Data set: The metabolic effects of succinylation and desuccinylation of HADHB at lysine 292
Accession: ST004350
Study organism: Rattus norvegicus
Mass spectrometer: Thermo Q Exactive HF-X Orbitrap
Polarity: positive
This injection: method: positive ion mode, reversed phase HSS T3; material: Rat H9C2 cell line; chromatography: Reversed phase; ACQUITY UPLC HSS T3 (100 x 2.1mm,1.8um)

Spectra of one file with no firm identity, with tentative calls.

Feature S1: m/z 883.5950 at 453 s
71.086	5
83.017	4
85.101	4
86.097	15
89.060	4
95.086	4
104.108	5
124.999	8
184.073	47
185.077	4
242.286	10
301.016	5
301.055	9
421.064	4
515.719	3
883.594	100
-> By mass alone: 104.108 C5H14NO+, 95.086 C7H11+, 89.060 C4H9O2+, 86.097 C5H12N+, 85.101 C6H13+, 71.086 C5H11+.

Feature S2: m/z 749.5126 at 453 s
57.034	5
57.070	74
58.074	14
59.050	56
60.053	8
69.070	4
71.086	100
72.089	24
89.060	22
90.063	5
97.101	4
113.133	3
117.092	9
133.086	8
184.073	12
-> Best ion formula, uncertain: C41H75NaO8P+. This ion alone may not settle the call. (p = 0.85).
Fragment ions: m/z 57.034 C3H5O+ | m/z 57.070 C4H9+ | m/z 59.050 C3H7O+ | m/z 69.070 C5H9+ | m/z 71.086 C5H11+ | m/z 117.092 C6H13O2+ | m/z 184.073 C9H12O4+•

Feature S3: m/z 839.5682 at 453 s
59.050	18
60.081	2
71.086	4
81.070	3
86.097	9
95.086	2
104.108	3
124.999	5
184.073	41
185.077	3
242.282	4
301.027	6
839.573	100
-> By mass alone: 104.108 C5H14NO+, 95.086 C7H11+, 86.097 C5H12N+, 81.070 C6H9+, 71.086 C5H11+, 59.050 C3H7O+.

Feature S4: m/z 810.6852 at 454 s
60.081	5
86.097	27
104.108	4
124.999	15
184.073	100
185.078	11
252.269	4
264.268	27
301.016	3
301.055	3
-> By mass alone: 86.097 C5H12N+, 60.081 C3H10N+.

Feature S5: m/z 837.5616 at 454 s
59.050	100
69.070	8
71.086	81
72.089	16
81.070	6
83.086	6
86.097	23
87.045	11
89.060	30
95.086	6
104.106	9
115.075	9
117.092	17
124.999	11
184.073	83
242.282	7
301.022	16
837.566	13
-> By mass alone: 117.092 C6H13O2+, 104.106 C5H14NO+, 95.086 C7H11+, 89.060 C4H9O2+, 87.045 C4H7O2+, 86.097 C5H12N+, 83.086 C6H11+, 81.070 C6H9+, 71.086 C5H11+, 69.070 C5H9+, 59.050 C3H7O+.

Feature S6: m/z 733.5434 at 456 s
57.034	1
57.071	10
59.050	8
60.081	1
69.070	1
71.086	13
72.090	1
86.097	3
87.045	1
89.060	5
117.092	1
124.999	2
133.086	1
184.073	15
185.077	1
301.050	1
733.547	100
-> By mass alone: 117.092 C6H13O2+, 89.060 C4H9O2+, 87.045 C4H7O2+, 86.097 C5H12N+, 71.086 C5H11+, 69.070 C5H9+, 60.081 C3H10N+, 59.050 C3H7O+, 57.071 C4H9+.

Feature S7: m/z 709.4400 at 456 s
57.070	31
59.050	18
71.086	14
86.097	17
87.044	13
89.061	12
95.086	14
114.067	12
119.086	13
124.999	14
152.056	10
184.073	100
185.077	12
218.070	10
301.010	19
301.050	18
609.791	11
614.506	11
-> By mass alone: 119.086 C9H11+, 95.086 C7H11+, 87.044 C4H7O2+, 86.097 C5H12N+, 71.086 C5H11+, 59.050 C3H7O+, 57.070 C4H9+.

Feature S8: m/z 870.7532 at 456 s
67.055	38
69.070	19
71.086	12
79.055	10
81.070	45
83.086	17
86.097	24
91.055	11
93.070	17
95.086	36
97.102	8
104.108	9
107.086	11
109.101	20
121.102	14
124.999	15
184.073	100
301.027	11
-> By mass alone: 109.101 C8H13+, 107.086 C8H11+, 104.108 C5H14NO+, 97.102 C7H13+, 95.086 C7H11+, 93.070 C7H9+, 91.055 C7H7+, 86.097 C5H12N+, 83.086 C6H11+, 81.070 C6H9+, 79.055 C6H7+, 71.086 C5H11+, 69.070 C5H9+, 67.055 C5H7+.

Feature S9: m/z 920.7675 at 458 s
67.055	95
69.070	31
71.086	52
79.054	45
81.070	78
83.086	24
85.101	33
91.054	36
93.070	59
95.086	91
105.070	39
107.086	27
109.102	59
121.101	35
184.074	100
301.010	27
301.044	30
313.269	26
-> By mass alone: 121.101 C9H13+, 109.102 C8H13+, 107.086 C8H11+, 105.070 C8H9+, 95.086 C7H11+, 93.070 C7H9+, 91.054 C7H7+, 85.101 C6H13+, 83.086 C6H11+, 81.070 C6H9+, 79.054 C6H7+, 71.086 C5H11+, 69.070 C5H9+, 67.055 C5H7+.

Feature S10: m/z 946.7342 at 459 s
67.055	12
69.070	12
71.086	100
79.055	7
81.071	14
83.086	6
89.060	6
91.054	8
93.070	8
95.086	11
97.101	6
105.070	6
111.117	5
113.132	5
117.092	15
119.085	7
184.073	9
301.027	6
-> By mass alone: 117.092 C6H13O2+, 113.132 C8H17+, 111.117 C8H15+, 105.070 C8H9+, 97.101 C7H13+, 95.086 C7H11+, 93.070 C7H9+, 91.054 C7H7+, 89.060 C4H9O2+, 83.086 C6H11+, 81.071 C6H9+, 79.055 C6H7+, 71.086 C5H11+, 69.070 C5H9+, 67.055 C5H7+.

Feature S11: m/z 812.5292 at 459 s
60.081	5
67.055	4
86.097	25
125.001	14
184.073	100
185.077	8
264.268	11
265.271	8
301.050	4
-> By mass alone: 86.097 C5H12N+, 60.081 C3H10N+.

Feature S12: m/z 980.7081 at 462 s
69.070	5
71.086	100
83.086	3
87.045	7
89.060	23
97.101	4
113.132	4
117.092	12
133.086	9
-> By mass alone: 133.086 C6H13O3+, 117.092 C6H13O2+, 89.060 C4H9O2+, 87.045 C4H7O2+, 71.086 C5H11+, 69.070 C5H9+.

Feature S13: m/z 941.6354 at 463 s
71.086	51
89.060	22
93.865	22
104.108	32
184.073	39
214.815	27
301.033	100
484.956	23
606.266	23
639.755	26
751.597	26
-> By mass alone: 104.108 C5H14NO+, 89.060 C4H9O2+, 71.086 C5H11+.

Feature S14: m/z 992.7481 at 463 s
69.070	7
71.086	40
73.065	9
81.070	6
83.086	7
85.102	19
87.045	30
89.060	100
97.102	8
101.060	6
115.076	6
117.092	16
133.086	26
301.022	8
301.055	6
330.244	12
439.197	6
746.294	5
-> Tentatively CCCCCCCCCCCCCCCCCCOCCOCCOCCOCCOCCOCCOCCOCCOCCOCCOCCOCCOCCOCCOCCOCCO or a related isomer (C50H102O17, [M+NH4]+). (p = 0.52).
Fragment ions: m/z 69.070 C5H9+ | m/z 71.086 C5H11+ | m/z 73.065 C4H9O+ | m/z 81.070 C6H9+ | m/z 83.086 C6H11+ | m/z 85.102 C6H13+ | m/z 87.045 C4H7O2+ | m/z 89.060 C4H9O2+ | m/z 97.102 C7H13+ | m/z 101.060 C5H9O2+ | m/z 115.076 C6H11O2+ | m/z 117.092 C6H13O2+ | m/z 133.086 C6H13O3+ | m/z 301.055 C12H13O9+ | m/z 330.244 C21H32NO2+ | m/z 439.197 C22H31O9+
Candidates for C50H102O17 [M+NH4]+, with the chance of each: 0.40 CCCCCCCCCCCCCCCCCCOCCOCCOCCOCCOCCOCCOCCOCCOCCOCCOCCOCCOCCOCCOCCOCCO | 0.07 CC(C)CCCCCCCCCCCCCCCOCCOCCOCCOCCOCCOCCOCCOCCOCCOCCOCCOCCOCCOCCOCCOCCO | 0.53 other

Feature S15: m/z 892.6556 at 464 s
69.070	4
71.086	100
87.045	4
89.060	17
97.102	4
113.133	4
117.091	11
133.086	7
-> Best ion formula, uncertain: C44H94NO16+. This spectrum alone may not be enough to confirm it. (p = 0.56).
Fragment ions: m/z 69.070 C5H9+ | m/z 71.086 C5H11+ | m/z 87.045 C4H7O2+ | m/z 89.060 C4H9O2+ | m/z 113.133 C8H17+ | m/z 117.091 C6H13O2+ | m/z 133.086 C6H13O3+
